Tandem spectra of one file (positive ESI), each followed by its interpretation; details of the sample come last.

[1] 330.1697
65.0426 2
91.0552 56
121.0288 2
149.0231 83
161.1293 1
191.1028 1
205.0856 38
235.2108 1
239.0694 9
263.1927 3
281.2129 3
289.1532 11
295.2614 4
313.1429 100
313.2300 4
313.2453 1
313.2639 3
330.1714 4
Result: Tentative composition C19H24NO4+. Another ion of the same compound would help confirm this. Estimated probability 0.85. RT 1.1 min.
Peaks:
  149.0231 = C8H5O3+
  205.0856 = C12H13O3+
  313.1429 = C19H21O4+
  330.1714 = precursor

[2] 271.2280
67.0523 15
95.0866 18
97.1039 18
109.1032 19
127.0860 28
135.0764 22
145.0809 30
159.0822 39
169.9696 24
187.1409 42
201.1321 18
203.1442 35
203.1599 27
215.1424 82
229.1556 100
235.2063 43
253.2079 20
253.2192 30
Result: Tentative composition C16H31O3+. A better scan would help confirm this. RT 1.5 min.

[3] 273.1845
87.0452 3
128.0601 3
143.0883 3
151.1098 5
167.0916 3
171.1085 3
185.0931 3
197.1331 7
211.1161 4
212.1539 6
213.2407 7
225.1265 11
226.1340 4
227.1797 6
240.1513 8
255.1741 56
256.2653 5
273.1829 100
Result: Tentatively Galaxolidone, CC1COC(=O)c2cc3c(cc21)C(C)(C)C(C)C3(C)C (C18H24O2, [M+H]+). Class: Benzopyrans. Estimated probability 0.53. RT 1.2 min.
Ranked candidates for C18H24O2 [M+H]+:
  0.53 Galaxolidone, CC1COC(=O)c2cc3c(cc21)C(C)(C)C(C)C3(C)C
  0.47 something else
Peaks:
  197.1331 = C15H17+
  225.1265 = C16H17O+
  227.1797 = C17H23+
  240.1513 = C17H20O+•
  255.1741 = C18H23O+
  273.1829 = precursor

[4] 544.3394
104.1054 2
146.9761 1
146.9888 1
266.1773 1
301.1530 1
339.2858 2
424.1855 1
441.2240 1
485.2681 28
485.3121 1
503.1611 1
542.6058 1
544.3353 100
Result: Tentative composition C28H51NO7P+. Class: Glycerophospholipids. A better scan would help confirm this. Estimated probability 0.78. RT 1.7 min.
Peaks:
  485.2681 = C25H42O7P+
  544.3353 = precursor

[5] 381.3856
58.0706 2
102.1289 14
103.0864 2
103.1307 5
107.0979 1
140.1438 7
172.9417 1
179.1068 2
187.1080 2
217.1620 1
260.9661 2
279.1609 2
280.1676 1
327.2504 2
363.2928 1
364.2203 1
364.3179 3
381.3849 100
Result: Fragments with one fitting formula: 140.1438 C9H18N+, 103.0864 C4H11N2O+. RT 1.5 min.

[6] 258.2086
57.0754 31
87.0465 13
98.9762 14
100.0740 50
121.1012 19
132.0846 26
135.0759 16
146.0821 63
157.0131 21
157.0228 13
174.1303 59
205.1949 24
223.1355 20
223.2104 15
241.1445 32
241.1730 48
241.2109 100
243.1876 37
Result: No annotation. RT 1.1 min.

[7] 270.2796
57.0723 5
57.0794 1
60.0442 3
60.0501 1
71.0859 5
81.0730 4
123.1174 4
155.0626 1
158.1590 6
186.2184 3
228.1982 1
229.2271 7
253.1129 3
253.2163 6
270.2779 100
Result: The ion is C17H36NO+. A better scan would help confirm this. RT 1.8 min.

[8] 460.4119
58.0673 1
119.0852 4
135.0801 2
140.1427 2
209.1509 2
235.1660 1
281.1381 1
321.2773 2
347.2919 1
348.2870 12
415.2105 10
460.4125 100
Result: Fragments with one fitting formula: 140.1427 C9H18N+, 119.0852 C9H11+. RT 0.8 min.

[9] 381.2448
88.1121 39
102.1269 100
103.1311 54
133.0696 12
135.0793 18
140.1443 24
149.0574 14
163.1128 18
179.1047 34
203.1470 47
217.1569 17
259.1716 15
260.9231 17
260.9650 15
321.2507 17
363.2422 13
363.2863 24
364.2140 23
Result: Fragments with one fitting formula: 102.1269 C6H16N+, 88.1121 C5H14N+. RT 1.3 min.

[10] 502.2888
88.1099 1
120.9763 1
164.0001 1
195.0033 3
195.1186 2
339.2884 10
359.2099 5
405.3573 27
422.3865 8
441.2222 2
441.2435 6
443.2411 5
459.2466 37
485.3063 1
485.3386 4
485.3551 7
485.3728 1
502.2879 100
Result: Likely the lipid LPE 18:1 (C23H46NO7P, [M+Na]+). Estimated probability 0.73. RT 1.8 min.
Peaks:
  195.0033 = C3H9NaO6P+
  339.2884 = C21H39O3+
  459.2466 = C21H41NaO7P+
  502.2879 = precursor

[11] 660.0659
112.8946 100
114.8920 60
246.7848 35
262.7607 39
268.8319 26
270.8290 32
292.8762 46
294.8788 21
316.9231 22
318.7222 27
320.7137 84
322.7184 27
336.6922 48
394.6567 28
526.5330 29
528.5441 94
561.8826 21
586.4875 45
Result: Likely inorganic or metal-containing ion. Estimated probability 0.65. RT 0.4 min.

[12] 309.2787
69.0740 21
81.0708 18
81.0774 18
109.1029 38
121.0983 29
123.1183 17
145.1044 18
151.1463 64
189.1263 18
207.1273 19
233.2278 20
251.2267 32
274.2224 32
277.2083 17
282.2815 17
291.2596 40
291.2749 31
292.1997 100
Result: Unassigned. RT 1.7 min.

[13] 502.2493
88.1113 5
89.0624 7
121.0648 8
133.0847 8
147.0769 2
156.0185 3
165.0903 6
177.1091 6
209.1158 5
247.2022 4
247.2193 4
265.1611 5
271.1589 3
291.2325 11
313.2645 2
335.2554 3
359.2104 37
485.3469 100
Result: Fragments with one fitting formula: 121.0648 C8H9O+, 88.1113 C5H14N+. RT 1.6 min.

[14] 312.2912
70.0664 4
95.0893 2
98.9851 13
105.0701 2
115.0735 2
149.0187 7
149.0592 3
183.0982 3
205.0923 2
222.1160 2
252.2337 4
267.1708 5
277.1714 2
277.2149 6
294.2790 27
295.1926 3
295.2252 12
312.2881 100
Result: The ion is C19H38NO2+. A better scan would help confirm this. RT 1.1 min.

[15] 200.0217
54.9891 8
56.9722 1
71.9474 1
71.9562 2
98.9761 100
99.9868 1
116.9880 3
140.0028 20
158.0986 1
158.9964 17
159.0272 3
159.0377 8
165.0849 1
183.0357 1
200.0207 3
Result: Reads as calcium adduct ion (CaC6H10NO4+). Estimated probability 0.80. RT 1.3 min.

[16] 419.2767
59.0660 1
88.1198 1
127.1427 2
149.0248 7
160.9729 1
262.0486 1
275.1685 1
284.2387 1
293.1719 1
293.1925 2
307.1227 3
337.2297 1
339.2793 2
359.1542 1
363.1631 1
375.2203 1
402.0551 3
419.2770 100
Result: Tentative composition C23H40NaO5+. Another ion of the same compound would help confirm this. RT 1.6 min.

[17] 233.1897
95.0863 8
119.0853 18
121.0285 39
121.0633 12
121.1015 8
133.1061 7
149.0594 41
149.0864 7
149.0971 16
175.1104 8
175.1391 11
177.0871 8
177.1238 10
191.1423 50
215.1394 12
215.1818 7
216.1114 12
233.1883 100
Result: The ion is C16H25O+. A better scan would help confirm this. RT 1.0 min.

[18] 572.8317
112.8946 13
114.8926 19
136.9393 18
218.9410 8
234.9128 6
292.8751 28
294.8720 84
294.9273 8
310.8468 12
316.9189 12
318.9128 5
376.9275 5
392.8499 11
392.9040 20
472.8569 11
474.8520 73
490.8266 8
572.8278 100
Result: Likely inorganic or metal-containing ion. Estimated probability 0.80. RT 0.4 min.

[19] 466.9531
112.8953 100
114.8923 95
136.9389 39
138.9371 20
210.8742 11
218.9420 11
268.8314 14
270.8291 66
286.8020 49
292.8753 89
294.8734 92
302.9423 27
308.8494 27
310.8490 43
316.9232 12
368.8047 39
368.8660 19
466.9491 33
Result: Likely inorganic or metal-containing ion. Estimated probability 0.80. RT 0.4 min.

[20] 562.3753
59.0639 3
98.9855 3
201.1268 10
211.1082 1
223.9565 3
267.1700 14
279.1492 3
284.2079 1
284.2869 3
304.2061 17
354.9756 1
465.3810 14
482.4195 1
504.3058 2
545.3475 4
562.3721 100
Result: Tentative composition C33H48N5O3+. Another ion of the same compound would help confirm this. Estimated probability 0.76. RT 1.1 min.
Peaks:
  201.1268 = C14H17O+
  267.1700 = C14H23N2O3+
  279.1492 = C18H19N2O+
  284.2079 = C13H26N5O2+
  304.2061 = C22H26N+
  504.3058 = C30H40N4O3+•
  545.3475 = C33H45N4O3+
  562.3721 = precursor

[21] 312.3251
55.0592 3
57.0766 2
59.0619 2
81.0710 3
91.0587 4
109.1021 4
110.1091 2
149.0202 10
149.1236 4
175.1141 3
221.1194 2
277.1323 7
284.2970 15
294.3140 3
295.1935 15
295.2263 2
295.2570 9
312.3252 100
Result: Tentative composition C20H42NO+. The call may need more than this one scan. RT 1.7 min.

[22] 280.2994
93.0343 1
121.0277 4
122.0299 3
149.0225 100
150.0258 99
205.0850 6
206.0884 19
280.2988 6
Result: Tentative composition C19H38N+. Another ion of the same compound would help confirm this. Some main peaks are unassigned, so the spectrum may be mixed. RT 1.0 min.

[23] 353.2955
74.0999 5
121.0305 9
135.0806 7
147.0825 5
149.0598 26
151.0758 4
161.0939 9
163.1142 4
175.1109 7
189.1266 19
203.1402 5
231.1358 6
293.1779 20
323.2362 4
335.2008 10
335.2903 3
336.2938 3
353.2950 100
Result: Fragments with one fitting formula: 151.0758 C9H11O2+, 135.0806 C9H11O+. RT 1.7 min.

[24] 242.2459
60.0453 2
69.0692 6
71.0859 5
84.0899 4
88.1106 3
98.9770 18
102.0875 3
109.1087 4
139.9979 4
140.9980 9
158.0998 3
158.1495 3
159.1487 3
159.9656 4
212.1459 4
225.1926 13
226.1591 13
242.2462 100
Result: Tentative composition C15H32NO+. A better scan would help confirm this. RT 1.4 min.

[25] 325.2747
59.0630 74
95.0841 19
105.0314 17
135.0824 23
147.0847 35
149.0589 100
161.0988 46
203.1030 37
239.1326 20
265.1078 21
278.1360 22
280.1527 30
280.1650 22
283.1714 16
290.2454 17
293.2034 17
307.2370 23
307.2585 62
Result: Unassigned. RT 1.1 min.

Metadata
Source: Mus musculus
Strain: C57BL/6
Time: 16 weeks of age
Material: dorsal root ganglia
Treatment: high-fat diet
Title: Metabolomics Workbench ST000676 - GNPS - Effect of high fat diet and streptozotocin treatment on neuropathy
